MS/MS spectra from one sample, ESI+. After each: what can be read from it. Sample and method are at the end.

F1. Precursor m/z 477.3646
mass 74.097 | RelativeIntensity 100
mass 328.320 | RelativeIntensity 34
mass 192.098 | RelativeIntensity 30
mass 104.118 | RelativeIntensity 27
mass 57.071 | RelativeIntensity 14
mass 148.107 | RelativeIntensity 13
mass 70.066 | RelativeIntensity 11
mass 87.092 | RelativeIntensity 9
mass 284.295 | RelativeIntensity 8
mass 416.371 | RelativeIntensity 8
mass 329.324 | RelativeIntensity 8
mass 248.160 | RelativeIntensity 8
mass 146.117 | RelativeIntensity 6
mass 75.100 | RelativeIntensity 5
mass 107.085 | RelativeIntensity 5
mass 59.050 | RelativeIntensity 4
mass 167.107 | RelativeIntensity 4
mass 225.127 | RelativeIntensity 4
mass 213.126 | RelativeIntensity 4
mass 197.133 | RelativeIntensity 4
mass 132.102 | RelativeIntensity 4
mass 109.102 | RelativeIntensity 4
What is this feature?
Small ions: 146.117 C7H16NO2+, 104.118 C4H14N3+, 87.092 C4H11N2+, 74.097 C4H12N+. Observed at 8.3 min.

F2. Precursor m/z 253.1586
mass 253.158 | RelativeIntensity 100 | assignment C18H21O+ precursor
mass 211.111 | RelativeIntensity 96 | assignment C15H15O+
mass 183.117 | RelativeIntensity 43 | assignment C14H15+
mass 193.101 | RelativeIntensity 32 | assignment C15H13+
mass 195.118 | RelativeIntensity 25 | assignment C15H15+
mass 155.086 | RelativeIntensity 24 | assignment C12H11+
mass 235.148 | RelativeIntensity 22 | assignment C18H19+
mass 95.086 | RelativeIntensity 21 | assignment C7H11+
mass 210.103 | RelativeIntensity 20
mass 81.070 | RelativeIntensity 20 | assignment C6H9+
mass 109.101 | RelativeIntensity 20 | assignment C8H13+
mass 173.132 | RelativeIntensity 19 | assignment C13H17+
mass 212.114 | RelativeIntensity 16
mass 57.070 | RelativeIntensity 13 | assignment C4H9+
mass 131.085 | RelativeIntensity 13 | assignment C10H11+
mass 133.101 | RelativeIntensity 12
mass 211.147 | RelativeIntensity 11
mass 171.116 | RelativeIntensity 11 | assignment C13H15+
mass 173.096 | RelativeIntensity 11 | assignment C12H13O+
mass 107.085 | RelativeIntensity 11 | assignment C8H11+
mass 185.132 | RelativeIntensity 11 | assignment C14H17+
mass 69.070 | RelativeIntensity 10 | assignment C5H9+
Best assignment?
Best ion formula, uncertain: C18H21O+. Estimated probability 0.81. Observed at 8.3 min.

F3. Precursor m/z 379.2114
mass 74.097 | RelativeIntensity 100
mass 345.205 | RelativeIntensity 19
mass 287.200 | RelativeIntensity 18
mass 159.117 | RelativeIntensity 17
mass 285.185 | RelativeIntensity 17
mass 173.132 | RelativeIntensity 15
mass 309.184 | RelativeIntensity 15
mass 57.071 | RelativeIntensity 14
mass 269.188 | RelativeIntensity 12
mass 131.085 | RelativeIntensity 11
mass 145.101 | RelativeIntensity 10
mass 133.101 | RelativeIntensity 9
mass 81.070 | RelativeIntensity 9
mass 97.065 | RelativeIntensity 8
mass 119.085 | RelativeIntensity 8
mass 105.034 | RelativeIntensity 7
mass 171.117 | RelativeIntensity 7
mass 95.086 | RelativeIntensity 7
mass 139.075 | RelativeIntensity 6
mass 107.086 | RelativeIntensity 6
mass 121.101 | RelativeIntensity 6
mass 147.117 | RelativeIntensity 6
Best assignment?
The ion is C21H31O6+. This scan alone may not settle the call. Observed at 8.4 min.

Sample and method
Source given for the study: environmental samples
MS platform: Q Exactive HF
Preparation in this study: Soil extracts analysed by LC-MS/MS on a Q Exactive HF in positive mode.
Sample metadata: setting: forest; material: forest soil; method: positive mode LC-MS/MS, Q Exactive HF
Title: Tuebingen Forest Soil Meta-Metabolome
